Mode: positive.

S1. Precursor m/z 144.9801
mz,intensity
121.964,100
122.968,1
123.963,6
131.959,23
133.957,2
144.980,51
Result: Likely inorganic or metal-containing ion. A better scan would help confirm this. Estimated probability 0.59. RT = 877 s

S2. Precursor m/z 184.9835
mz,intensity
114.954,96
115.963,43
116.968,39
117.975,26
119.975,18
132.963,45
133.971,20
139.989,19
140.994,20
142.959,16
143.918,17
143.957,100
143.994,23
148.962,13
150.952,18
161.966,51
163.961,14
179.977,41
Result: Likely inorganic or metal-containing ion. Estimated probability 0.80. RT = 881 s

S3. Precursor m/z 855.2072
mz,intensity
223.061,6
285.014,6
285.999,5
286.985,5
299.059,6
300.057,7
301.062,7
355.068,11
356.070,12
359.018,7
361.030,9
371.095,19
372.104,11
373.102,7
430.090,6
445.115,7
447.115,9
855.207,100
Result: Ion formula probably C42H40NaO18+. A better scan would help confirm this. Estimated probability 0.77. RT = 803 s.
Annotated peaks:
  223.061: C11H11O5+
  286.985: C4H8NaO13+
  355.068: C15H15O10+
  855.207: C42H40NaO18+ precursor

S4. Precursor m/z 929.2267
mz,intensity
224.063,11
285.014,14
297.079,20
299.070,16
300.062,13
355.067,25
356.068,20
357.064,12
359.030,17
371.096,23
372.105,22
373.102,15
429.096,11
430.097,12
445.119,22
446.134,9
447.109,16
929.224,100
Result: Likely siloxane background ion. A better scan would help confirm this. Estimated probability 0.93. RT = 846 s

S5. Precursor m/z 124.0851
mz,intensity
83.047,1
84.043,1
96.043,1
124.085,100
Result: The ion is C4H11N3Na+. A better scan would help confirm this. RT = 852 s

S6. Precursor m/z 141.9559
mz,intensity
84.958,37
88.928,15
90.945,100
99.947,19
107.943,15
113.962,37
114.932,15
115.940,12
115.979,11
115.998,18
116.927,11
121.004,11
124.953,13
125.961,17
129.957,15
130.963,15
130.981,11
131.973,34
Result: Likely inorganic or metal-containing ion. A better scan would help confirm this. Estimated probability 0.78. RT = 891 s

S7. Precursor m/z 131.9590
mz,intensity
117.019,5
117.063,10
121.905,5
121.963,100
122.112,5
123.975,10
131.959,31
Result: Likely inorganic or metal-containing ion. A better scan would help confirm this. Estimated probability 0.75. RT = 848 s

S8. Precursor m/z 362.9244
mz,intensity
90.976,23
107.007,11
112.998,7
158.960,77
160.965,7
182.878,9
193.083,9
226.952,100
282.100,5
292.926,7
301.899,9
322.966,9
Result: Likely inorganic or metal-containing ion. Estimated probability 0.80. RT = 874 s

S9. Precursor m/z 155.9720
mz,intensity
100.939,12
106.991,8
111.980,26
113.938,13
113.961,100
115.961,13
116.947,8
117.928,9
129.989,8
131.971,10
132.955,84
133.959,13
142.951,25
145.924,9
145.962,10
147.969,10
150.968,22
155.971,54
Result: Likely inorganic or metal-containing ion. A better scan would help confirm this. Estimated probability 0.70. RT = 893 s

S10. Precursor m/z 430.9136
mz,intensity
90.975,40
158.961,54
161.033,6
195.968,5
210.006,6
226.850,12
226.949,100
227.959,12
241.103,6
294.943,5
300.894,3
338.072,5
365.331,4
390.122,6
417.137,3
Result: Likely inorganic or metal-containing ion. Estimated probability 0.80. RT = 876 s

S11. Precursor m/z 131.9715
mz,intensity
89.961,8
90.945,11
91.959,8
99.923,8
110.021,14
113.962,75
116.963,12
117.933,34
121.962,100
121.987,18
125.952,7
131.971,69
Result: Likely inorganic or metal-containing ion. Estimated probability 0.80. RT = 885 s

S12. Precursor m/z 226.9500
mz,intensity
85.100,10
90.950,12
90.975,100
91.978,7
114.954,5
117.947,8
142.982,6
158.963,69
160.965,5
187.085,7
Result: Reads as salt cluster ion (C3HO4F3Na3+). A better scan would help confirm this. Estimated probability 0.95. RT = 874 s

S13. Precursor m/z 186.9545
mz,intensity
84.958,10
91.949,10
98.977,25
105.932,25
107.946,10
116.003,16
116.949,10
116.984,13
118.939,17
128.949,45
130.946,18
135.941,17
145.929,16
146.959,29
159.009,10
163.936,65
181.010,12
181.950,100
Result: Likely inorganic or metal-containing ion. Estimated probability 0.80. RT = 888 s

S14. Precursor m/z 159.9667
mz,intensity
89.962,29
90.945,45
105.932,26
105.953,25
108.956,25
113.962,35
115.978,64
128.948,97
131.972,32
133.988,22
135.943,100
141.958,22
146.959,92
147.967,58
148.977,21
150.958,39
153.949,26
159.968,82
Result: Likely inorganic or metal-containing ion. A better scan would help confirm this. Estimated probability 0.63. RT = 895 s

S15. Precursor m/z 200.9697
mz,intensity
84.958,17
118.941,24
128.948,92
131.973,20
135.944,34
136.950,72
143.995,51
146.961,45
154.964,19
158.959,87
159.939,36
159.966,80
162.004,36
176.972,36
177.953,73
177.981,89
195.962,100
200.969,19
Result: Likely inorganic or metal-containing ion. Estimated probability 0.80. RT = 891 s

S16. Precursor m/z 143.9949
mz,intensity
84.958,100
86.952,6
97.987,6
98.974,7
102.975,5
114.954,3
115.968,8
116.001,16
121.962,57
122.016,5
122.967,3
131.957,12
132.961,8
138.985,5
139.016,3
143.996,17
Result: Likely inorganic or metal-containing ion. Estimated probability 0.80. RT = 889 s

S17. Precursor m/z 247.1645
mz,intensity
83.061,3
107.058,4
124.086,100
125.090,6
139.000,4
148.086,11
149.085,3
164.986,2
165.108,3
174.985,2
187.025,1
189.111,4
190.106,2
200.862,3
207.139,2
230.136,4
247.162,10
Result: The ion is C12H19N6+. A better scan would help confirm this. Estimated probability 0.93. RT = 878 s.
Annotated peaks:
  124.086: C6H10N3+ loss of C6H9N3
  148.086: C8H10N3+ loss of C4H9N3
  189.111: C10H13N4+ loss of C2H6N2

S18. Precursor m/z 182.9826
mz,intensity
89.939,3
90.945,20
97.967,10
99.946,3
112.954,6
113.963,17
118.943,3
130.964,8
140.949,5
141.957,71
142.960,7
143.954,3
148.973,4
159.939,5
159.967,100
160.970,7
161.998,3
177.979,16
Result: Likely inorganic or metal-containing ion. Estimated probability 0.80. RT = 895 s

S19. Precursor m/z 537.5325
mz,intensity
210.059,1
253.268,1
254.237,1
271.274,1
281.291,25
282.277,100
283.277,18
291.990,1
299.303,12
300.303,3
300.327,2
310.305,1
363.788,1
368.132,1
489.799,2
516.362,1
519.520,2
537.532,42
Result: [M+H]+ of C34H68N2O2; a weak lead is N-[2-(hexadecanoylamino)ethyl]hexadecanamide, CCCCCCCCCCCCCCCC(=O)NCCNC(=O)CCCCCCCCCCCCCCC or something close to it. Class: Fatty Acyls. Estimated probability 0.68. RT = 855 s.
Ranked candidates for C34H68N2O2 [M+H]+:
  N-[2-(hexadecanoylamino)ethyl]hexadecanamide, CCCCCCCCCCCCCCCC(=O)NCCNC(=O)CCCCCCCCCCCCCCC: 0.68
  other: 0.32
Annotated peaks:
  282.277: C18H36NO+
  299.303: C18H39N2O+
  537.532: C34H69N2O2+ precursor

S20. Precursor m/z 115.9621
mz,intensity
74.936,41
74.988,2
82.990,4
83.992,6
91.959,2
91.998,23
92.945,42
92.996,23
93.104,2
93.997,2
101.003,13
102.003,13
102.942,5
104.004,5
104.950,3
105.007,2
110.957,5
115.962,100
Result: Likely inorganic or metal-containing ion. A better scan would help confirm this. Estimated probability 0.76. RT = 881 s

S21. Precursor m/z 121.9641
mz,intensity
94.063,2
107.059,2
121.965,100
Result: Likely inorganic or metal-containing ion. A better scan would help confirm this. Estimated probability 0.68. RT = 867 s

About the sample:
Source: Citrus sinensis
Acquired on: maXis 4G
Study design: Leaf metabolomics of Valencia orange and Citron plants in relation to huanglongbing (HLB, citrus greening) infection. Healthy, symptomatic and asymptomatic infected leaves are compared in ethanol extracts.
Material: leaf
Extract: ethanol
Strain: Valencia orange
Study: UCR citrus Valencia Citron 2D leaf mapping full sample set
